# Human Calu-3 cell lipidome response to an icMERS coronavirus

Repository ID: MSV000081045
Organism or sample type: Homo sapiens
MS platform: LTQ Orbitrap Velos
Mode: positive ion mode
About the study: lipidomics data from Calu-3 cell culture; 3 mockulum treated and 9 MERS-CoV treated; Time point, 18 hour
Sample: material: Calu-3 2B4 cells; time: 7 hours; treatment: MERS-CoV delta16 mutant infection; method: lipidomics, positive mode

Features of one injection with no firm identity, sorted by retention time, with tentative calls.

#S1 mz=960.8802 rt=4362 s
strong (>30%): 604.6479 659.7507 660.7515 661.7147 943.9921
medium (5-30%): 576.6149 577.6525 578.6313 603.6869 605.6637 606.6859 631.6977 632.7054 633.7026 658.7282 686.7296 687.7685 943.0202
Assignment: Best ion formula, uncertain: C61H116NO6+. What was isolated is the M+2 isotope of that ion.

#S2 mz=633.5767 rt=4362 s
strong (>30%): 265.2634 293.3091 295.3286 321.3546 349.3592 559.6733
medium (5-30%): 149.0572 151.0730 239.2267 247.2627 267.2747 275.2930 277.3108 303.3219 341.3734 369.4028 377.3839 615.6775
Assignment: Best ion formula, uncertain: C41H77O4+. This scan alone may not settle the call.

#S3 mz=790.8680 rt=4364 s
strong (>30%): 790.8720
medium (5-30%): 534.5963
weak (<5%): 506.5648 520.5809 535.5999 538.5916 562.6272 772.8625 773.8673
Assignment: [M+H]+ of C54H111NO; a weak lead is N,N-dioctadecyloctadecan-1-amine oxide, CCCCCCCCCCCCCCCCCC[N+]([O-])(CCCCCCCCCCCCCCCCCC)CCCCCCCCCCCCCCCCCC or something close to it.
Annotated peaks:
  506.5648 = C35H72N+
  520.5809 = C36H74N+
  534.5963 = C37H76N+
  538.5916 = C36H76NO+
  562.6272 = C39H80N+
  772.8625 = C54H110N+ (H2O lost)
  790.8720 = C54H112NO+ (precursor)
Chance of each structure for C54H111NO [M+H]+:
  N,N-dioctadecyloctadecan-1-amine oxide, CCCCCCCCCCCCCCCCCC[N+]([O-])(CCCCCCCCCCCCCCCCCC)CCCCCCCCCCCCCCCCCC, p=0.60
  other, p=0.40

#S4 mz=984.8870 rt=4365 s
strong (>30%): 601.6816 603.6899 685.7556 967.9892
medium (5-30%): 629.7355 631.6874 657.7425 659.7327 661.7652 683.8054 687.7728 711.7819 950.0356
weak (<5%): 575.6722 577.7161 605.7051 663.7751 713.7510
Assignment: Ion formula C63H118NO6+; adduct and structure open. This scan alone may not settle the call.

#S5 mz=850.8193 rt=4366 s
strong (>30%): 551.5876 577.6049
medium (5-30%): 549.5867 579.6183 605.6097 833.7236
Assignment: Best ion formula, uncertain: C54H108NO5+. This scan alone may not settle the call.

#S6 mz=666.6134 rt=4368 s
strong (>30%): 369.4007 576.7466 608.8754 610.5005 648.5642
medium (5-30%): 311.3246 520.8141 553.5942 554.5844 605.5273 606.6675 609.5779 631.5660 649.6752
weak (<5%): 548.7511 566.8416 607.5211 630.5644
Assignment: Likely inorganic or metal-containing ion.

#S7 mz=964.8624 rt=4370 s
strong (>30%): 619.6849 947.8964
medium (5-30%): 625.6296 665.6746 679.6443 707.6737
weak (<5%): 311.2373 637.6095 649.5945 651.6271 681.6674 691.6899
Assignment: Best ion formula, uncertain: C63H114NO5+. This scan alone may not settle the call.

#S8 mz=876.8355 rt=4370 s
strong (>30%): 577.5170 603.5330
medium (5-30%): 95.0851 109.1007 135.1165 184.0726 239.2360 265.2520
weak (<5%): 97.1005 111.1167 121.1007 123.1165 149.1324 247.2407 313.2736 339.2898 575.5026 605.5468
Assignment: Fragments with one fitting formula: 135.1165 C10H15+, 109.1007 C8H13+, 95.0851 C7H11+.
